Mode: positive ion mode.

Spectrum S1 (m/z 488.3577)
57.0700:548[C4H9+] 69.0699:69[C5H9+] 81.0697:87[C6H9+] 83.0853:70[C6H11+] 87.0439:71[C4H7O2+] 89.0595:999 93.0696:88[C7H9+] 95.0854:73[C7H11+] 107.0488:134[C7H7O+] 119.0853:78[C9H11+] 121.0645:509[C8H9O+] 133.0856:682 135.1162:75[C10H15+] 147.0802:134[C10H11O+] 147.1165:113[C11H15+] 165.0906:413[C10H13O2+] 177.0882:120 177.1117:172 179.1426:76[C12H19O+] 207.0982:72 209.1165:146[C12H17O3+] 233.1894:228[C16H25O+] 245.1163:108[C15H17O3+] 277.2156:402 290.2108:116 359.2054:692[C18H31O7+] 471.3307:438[C26H47O7+ loss of NH3] 472.3325:75
ID: [M+NH4]+ of C26H46O7; best candidate, uncertain: CC(C)(C)CC(C)(C)c1ccc(OCCOCCOCCOCCOCCOCCO)cc1. (p = 0.69). RT = 6.7 min.
Chance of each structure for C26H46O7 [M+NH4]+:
  CC(C)(C)CC(C)(C)c1ccc(OCCOCCOCCOCCOCCOCCO)cc1, p=0.69
  none of these, p=0.31

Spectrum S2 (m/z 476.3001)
101.0595:22 107.0488:40[C7H7O+] 135.0801:236[C9H11O+] 161.0956:27 173.0957:115[C12H13O+] 191.1061:999[C12H15O2+ (*C(C)(C)c1ccc(OCC2CO2)cc1)] 192.1095:75 309.2051:67[C18H29O4+ (*C(C)(C)c1ccc(OCC(O)COCCOCCCC)cc1)] 323.1631:50
ID: [M+NH4]+ of C27H38O6, probably CCCCOCCOCC(O)COc1ccc(C(C)(C)c2ccc(OCC3CO3)cc2)cc1. (p = 0.78). RT = 6.7 min.
Chance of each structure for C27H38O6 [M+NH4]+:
  CCCCOCCOCC(O)COc1ccc(C(C)(C)c2ccc(OCC3CO3)cc2)cc1, p=0.78
  none of these, p=0.22

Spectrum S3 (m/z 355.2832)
55.0545:183[C4H7+] 57.0701:262[C4H9+] 67.0542:599[C5H7+] 69.0698:381[C5H9+] 71.0854:221[C5H11+] 81.0697:999[C6H9+] 83.0853:401[C6H11+] 93.0697:294[C7H9+] 95.0854:978[C7H11+] 97.1010:302[C7H13+] 107.0854:333[C8H11+] 109.1010:680[C8H13+] 119.0853:191[C9H11+] 121.1009:414[C9H13+] 123.1166:388[C9H15+] 133.1009:317[C10H13+] 135.1167:266[C10H15+] 147.1164:238[C11H15+] 149.1322:255[C11H17+] 161.1321:279[C12H17+] 163.1477:260[C12H19+] 175.1478:193[C13H19+] 245.2258:634[C18H29+] 253.1950:157[C19H25+] 263.2365:722[C18H31O+ loss of C3H8O3] 270.1934:228 271.2044:239[C19H27O+ loss of C2H12O3] 337.2733:470[C21H37O3+ loss of H2O]
ID: Likely formula C21H38O4 ([M+H]+, ion C21H39O4+). (p = 0.97). RT = 6.7 min

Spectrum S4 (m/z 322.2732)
62.0601:999[C2H8NO+] 67.0542:72[C5H7+] 69.0698:31 79.0540:34 81.0697:104[C6H9+] 83.0853:23 93.0697:63[C7H9+] 95.0853:99[C7H11+] 107.0852:49[C8H11+] 109.1009:54[C8H13+] 119.0852:24 121.1008:55[C9H13+] 123.1164:28 133.1009:23 135.1165:39 149.1320:24 243.2101:21 261.2205:37 262.2516:27 304.2626:31 322.2731:105[precursor]
ID: Tentatively the lipid NAE 18:3 (C20H35NO2, [M+H]+). (p = 0.98). RT = 6.7 min

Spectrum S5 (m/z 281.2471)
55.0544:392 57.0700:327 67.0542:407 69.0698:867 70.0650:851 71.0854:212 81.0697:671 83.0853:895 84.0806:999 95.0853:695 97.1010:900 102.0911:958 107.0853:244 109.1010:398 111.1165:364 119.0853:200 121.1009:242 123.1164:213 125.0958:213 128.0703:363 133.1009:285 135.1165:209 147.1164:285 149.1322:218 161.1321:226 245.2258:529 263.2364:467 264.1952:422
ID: Losses from the precursor: H2O to 263.2364, 2 H2O to 245.2258. Small ions: 149.1322 C11H17+, 135.1165 C10H15+, 125.0958 C8H13O+, 123.1164 C9H15+, 121.1009 C9H13+, 111.1165 C8H15+, 109.1010 C8H13+, 107.0853 C8H11+, 97.1010 C7H13+, 95.0853 C7H11+, 83.0853 C6H11+, 81.0697 C6H9+, 71.0854 C5H11+, 70.0650 C4H8N+, 69.0698 C5H9+, 67.0542 C5H7+, 57.0700 C4H9+, 55.0544 C4H7+. Commonly read as 70.0650 (proline immonium), though other structures fit. RT = 6.7 min

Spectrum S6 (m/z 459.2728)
57.0701:25 69.0698:20 101.0595:27 107.0488:60[C7H7O+] 135.0801:299[C9H11O+] 161.0956:25 173.0956:153[C12H13O+] 191.1061:999[C12H15O2+ (*C(C)(C)c1ccc(OCC2CO2)cc1)] 192.1095:76 235.1321:44[C14H19O3+] 309.2078:40 323.1633:39
ID: [M+H]+ of C27H38O6, probably CCCCOCCOCC(O)COc1ccc(C(C)(C)c2ccc(OCC3CO3)cc2)cc1. (p = 0.71). RT = 6.7 min.
Chance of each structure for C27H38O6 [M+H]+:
  CCCCOCCOCC(O)COc1ccc(C(C)(C)c2ccc(OCC3CO3)cc2)cc1, p=0.71
  none of these, p=0.29

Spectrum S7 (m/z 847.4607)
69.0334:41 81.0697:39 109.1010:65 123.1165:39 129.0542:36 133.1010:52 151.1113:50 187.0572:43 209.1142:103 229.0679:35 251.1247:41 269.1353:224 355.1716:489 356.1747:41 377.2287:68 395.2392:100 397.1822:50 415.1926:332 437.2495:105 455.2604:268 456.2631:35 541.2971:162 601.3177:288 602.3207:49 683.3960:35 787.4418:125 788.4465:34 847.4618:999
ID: Losses from the precursor: C2H4O2 to 787.4418. Small ions: 151.1113 C10H15O+, 133.1010 C10H13+, 129.0542 C6H9O3+, 123.1165 C9H15+, 109.1010 C8H13+, 81.0697 C6H9+, 69.0334 C4H5O+. RT = 6.7 min

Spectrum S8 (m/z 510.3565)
57.0701:23 69.0698:104[C5H9+] 81.0697:24 83.0854:38 95.0853:24 149.1322:32 157.1008:209[C12H13+] 159.1164:220[C12H15+] 171.1164:64[C13H15+] 197.1321:26 253.1946:38 313.2726:26 377.3191:999[C28H41+] 378.3224:163
ID: Best ion formula, uncertain: C32H48NO4+. (p = 0.88). RT = 6.7 min

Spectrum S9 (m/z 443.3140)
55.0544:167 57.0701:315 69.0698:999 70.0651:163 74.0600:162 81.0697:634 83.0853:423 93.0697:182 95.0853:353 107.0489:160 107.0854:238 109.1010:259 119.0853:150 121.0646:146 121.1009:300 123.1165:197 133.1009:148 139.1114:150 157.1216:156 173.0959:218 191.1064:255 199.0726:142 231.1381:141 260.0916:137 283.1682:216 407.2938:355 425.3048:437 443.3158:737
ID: Losses from the precursor: H2O to 425.3048, 2 H2O to 407.2938. Small ions: 157.1216 C9H17O2+, 139.1114 C9H15O+, 133.1009 C10H13+, 123.1165 C9H15+, 121.1009 C9H13+, 121.0646 C8H9O+, 119.0853 C9H11+, 109.1010 C8H13+, 107.0854 C8H11+, 107.0489 C7H7O+, 95.0853 C7H11+, 93.0697 C7H9+, 83.0853 C6H11+, 81.0697 C6H9+, 74.0600 C3H8NO+, 70.0651 C4H8N+, 69.0698 C5H9+, 57.0701 C4H9+, 55.0544 C4H7+. Commonly read as 70.0651 (proline immonium), though other structures fit. RT = 6.8 min

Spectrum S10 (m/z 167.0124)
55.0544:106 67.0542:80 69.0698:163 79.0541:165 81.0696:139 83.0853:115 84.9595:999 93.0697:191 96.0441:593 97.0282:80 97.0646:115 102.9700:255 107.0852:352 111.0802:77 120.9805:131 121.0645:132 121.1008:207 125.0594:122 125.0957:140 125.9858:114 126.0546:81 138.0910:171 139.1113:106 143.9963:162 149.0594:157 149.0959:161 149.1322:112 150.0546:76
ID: Best ion formula, uncertain: C11H3O2+. May be an in-source fragment. RT = 6.8 min

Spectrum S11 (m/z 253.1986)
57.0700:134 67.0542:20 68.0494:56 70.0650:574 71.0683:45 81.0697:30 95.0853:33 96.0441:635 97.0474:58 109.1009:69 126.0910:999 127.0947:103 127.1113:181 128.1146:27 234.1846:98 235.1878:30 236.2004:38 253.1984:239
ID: The ion is C15H26NO2+. The selected precursor is its M+1 isotope peak. (p = 0.98). RT = 6.8 min

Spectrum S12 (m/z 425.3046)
69.0698:114[C5H9+] 81.0697:155[C6H9+] 83.0853:61[C6H11+] 93.0697:40[C7H9+] 95.0853:82[C7H11+] 97.0646:36[C6H9O+] 107.0853:57[C8H11+] 109.1009:65[C8H13+] 111.0801:32[C7H11O+] 119.0852:39[C9H11+] 121.1009:55[C9H13+] 123.1165:43[C9H15+] 135.1164:30[C10H15+] 144.1016:50 161.1321:50[C12H17+] 165.1633:37[C12H21+] 173.0957:102[C12H13O+] 195.1161:42[C15H15+] 211.1473:31[C16H19+] 213.1267:75[C15H17O+] 221.1321:34[C17H17+] 253.1579:50[C18H21O+] 267.1736:229[C19H23O+] 268.1813:539[C19H24O+•] 269.1862:94 364.1978:36 407.2943:57[C28H39O2+ loss of H2O] 425.3038:999[precursor]
ID: Best ion formula, uncertain: C28H41O3+. This scan alone may not settle the call. (p = 0.83). RT = 6.8 min

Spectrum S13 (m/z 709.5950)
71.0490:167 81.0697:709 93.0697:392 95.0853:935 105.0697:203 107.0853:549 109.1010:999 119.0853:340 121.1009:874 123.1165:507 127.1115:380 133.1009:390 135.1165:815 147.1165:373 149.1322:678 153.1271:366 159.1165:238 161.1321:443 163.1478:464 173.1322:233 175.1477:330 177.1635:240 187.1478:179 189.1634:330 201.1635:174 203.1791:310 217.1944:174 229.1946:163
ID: Candidate ion formulas, none certain: C43H81O7+ (score 0.85, explains 100%). The first would be C43H80O7 as [M+H]+. Under C43H81O7+: peaks explained: 229.1946 C17H25+, 217.1944 C16H25+, 203.1791 C15H23+, 201.1635 C15H21+, 189.1634 C14H21+, 187.1478 C14H19+, 177.1635 C13H21+, 175.1477 C13H19+, 173.1322 C13H17+, 163.1478 C12H19+, 161.1321 C12H17+, 159.1165 C12H15+, 153.1271 C10H17O+, 149.1322 C11H17+, 147.1165 C11H15+, 135.1165 C10H15+, 133.1009 C10H13+, 127.1115 C8H15O+, 123.1165 C9H15+, 121.1009 C9H13+, 119.0853 C9H11+, 109.1010 C8H13+, 107.0853 C8H11+, 105.0697 C8H9+, 95.0853 C7H11+, 93.0697 C7H9+, 81.0697 C6H9+, 71.0490 C4H7O+. RT = 6.8 min

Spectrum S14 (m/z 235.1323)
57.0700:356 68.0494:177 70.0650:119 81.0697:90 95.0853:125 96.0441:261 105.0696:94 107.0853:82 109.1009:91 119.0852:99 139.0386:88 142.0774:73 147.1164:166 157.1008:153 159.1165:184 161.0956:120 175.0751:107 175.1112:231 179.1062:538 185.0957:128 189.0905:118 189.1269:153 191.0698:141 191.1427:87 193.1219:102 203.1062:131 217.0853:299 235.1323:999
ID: Losses from the precursor: CH4O to 203.1062, CH2O2 to 189.1269, C2H6O to 189.0905, C2H4O2 to 175.1112. Small ions: 159.1165 C12H15+, 157.1008 C12H13+, 147.1164 C11H15+, 139.0386 C7H7O3+, 119.0852 C9H11+, 109.1009 C8H13+, 107.0853 C8H11+, 105.0696 C8H9+, 95.0853 C7H11+, 81.0697 C6H9+, 70.0650 C4H8N+, 68.0494 C4H6N+, 57.0700 C4H9+. Commonly read as 70.0650 (proline immonium), though other structures fit. RT = 6.8 min

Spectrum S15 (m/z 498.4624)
67.0542:54[C5H7+] 70.0650:49[C4H8N+] 95.0489:228[C6H7O+] 99.0802:33 156.1379:999[C9H18NO+] 157.1416:46 170.1536:44[C10H20NO+] 233.1164:39 249.1111:25 251.1270:35 326.3042:60[C20H40NO2+] 372.2210:31 480.4480:22 481.4335:31 498.4615:894[precursor]
ID: Likely formula C29H59N3O3 ([M+H]+, ion C29H60N3O3+). (p = 0.70). RT = 6.8 min

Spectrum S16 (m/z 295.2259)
55.0544:93[C4H7+] 67.0542:242[C5H7+] 69.0698:260[C5H9+] 71.0854:112[C5H11+] 79.0541:190[C6H7+] 81.0333:170[C5H5O+] 81.0697:292[C6H9+] 83.0489:98[C5H7O+] 83.0853:108[C6H11+] 91.0540:108[C7H7+] 93.0697:341[C7H9+] 95.0489:267[C6H7O+] 95.0853:169[C7H11+] 105.0696:159[C8H9+] 107.0853:265[C8H11+] 109.1009:137[C8H13+] 121.1009:136[C9H13+] 125.0958:111[C8H13O+] 133.1008:187[C10H13+] 135.1165:142[C10H15+] 147.1164:167[C11H15+] 149.1321:137[C11H17+] 151.1113:508[C10H15O+] 161.1320:212[C12H17+] 179.1425:125[C12H19O+] 241.1944:96[C18H25+ loss of 3 H2O] 277.2154:999[C18H29O2+ loss of H2O] 278.2187:102
ID: Tentatively the lipid FA 18:3;O (C18H30O3, [M+H]+). (p = 0.56). RT = 6.8 min

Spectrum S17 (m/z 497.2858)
67.0542:8 70.0649:13 84.0805:19 95.0489:28[C6H7O+] 129.1018:15 156.1378:29 229.0827:18[C12H14NaO3+] 246.1458:10 258.1440:20 325.2126:72[C20H30NaO2+] 326.2157:8 353.2073:84[C21H30NaO3+] 354.2106:10 371.2179:360[C21H32NaO4+] 372.2212:47 409.2912:11 497.2851:999[precursor]
ID: Likely formula C28H42O6 ([M+Na]+, ion C28H42NaO6+). (p = 0.83). RT = 6.9 min

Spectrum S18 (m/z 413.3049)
67.0542:42[C5H7+] 69.0698:62[C5H9+] 81.0697:47[C6H9+] 85.0646:63[C5H9O+] 95.0853:82[C7H11+] 97.0646:64[C6H9O+] 107.0853:47[C8H11+] 109.1009:56[C8H13+] 113.0594:63[C6H9O2+] 119.0852:54[C9H11+] 121.1009:42[C9H13+] 149.1320:50[C11H17+] 159.1164:41[C12H15+] 161.1320:394[C12H17+] 170.1170:62 182.1171:228 183.1204:46 213.1632:70[C16H21+] 214.1068:349 215.1101:60 225.1631:42[C17H21+] 253.1944:82[C19H25+] 269.1892:128[C19H25O+] 271.2049:999[C19H27O+] 272.2083:127 355.2616:59[C24H35O2+ loss of C3H6O] 394.2726:64 413.3030:315[precursor]
ID: Best ion formula, uncertain: C27H41O3+. This scan alone may not settle the call. (p = 0.63). RT = 6.9 min

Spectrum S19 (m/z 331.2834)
55.0544:339[C4H7+] 57.0700:592[C4H9+] 67.0541:355[C5H7+] 69.0698:999[C5H9+] 71.0854:573[C5H11+] 81.0697:802[C6H9+] 83.0853:998[C6H11+] 85.1009:225[C6H13+] 93.0697:221[C7H9+] 95.0853:921[C7H11+] 97.1010:755[C7H13+] 107.0853:304[C8H11+] 109.1010:679[C8H13+] 111.1166:280[C8H15+] 119.0852:268[C9H11+] 121.1009:277[C9H13+] 123.1165:354[C9H15+] 133.1008:310[C10H13+] 135.1165:226[C10H15+] 141.1271:185[C9H17O+] 147.1165:280[C11H15+] 149.1322:293[C11H17+] 161.1321:263[C12H17+] 173.1169:180[C9H17O3+] 245.2259:283[C18H29+ loss of CH10O4] 263.2365:248[C18H31O+ loss of CH8O3] 299.2566:185[C18H35O3+ loss of CH4O] 313.2727:552[C19H37O3+ loss of H2O]
ID: [M+H]+ of C19H38O4; a weak lead is methyl 10,18-dihydroxyoctadecanoate, COC(=O)CCCCCCCCC(O)CCCCCCCCO or something close to it. (p = 0.51). RT = 6.9 min.
Chance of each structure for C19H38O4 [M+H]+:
  methyl 9,18-dihydroxyoctadecanoate, COC(=O)CCCCCCCC(O)CCCCCCCCCO, p=0.18
  methyl 10,18-dihydroxyoctadecanoate, COC(=O)CCCCCCCCC(O)CCCCCCCCO, p=0.16
  methyl 9,10-dihydroxyoctadecanoate, CCCCCCCCC(O)C(O)CCCCCCCC(=O)OC, p=0.04
  none of these, p=0.62

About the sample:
Study organism: Alternaria
Acquired on: Q Exactive
Extract: ethyl acetate
Material: fungal culture extract
Time: 3 weeks
Method: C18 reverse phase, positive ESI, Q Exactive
Study: Chemical and Genetic Fungal Diversity
